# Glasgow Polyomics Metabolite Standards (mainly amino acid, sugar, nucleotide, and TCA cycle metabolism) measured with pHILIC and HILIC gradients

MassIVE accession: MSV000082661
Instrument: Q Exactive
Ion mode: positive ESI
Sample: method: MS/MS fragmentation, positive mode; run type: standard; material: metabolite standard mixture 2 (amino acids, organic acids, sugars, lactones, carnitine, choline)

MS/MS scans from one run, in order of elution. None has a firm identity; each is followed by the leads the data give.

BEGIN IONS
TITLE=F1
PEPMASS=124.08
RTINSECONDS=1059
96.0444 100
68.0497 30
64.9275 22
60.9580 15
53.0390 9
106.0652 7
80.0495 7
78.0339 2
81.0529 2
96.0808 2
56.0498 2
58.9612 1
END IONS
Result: No confident match or formula.

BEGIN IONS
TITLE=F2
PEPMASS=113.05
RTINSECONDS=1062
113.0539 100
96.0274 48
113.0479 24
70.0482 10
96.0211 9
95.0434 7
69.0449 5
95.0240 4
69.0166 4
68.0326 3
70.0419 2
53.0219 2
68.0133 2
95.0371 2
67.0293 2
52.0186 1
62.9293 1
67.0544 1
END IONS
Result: No annotation.

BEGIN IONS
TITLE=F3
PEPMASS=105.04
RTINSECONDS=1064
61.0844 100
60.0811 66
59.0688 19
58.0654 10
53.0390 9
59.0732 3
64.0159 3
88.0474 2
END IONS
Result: Unknown.

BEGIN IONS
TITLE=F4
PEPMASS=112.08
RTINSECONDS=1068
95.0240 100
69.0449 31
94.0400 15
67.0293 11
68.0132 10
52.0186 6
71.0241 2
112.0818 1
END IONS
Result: Not annotated.

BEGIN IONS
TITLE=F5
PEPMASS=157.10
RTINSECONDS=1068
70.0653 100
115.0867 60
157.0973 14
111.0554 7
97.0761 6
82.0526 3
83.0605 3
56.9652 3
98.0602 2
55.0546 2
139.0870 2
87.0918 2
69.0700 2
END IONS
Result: Unassigned.

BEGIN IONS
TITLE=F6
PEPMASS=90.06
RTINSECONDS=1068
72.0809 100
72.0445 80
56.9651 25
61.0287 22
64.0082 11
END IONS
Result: Unassigned.

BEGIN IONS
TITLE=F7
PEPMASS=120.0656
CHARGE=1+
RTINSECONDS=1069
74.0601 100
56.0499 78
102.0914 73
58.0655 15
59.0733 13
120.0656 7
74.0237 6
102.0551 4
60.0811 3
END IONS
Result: Low-mass fragments fit 74.0601 C3H8NO+, 74.0237 C2H4NO2+, 58.0655 C3H8N+, 56.0499 C3H6N+.

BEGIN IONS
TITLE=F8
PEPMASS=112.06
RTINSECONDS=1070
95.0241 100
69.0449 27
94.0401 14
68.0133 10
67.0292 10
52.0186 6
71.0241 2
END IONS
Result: Low-mass fragments fit 69.0449 C3H5N2+, 67.0292 C3H3N2+.
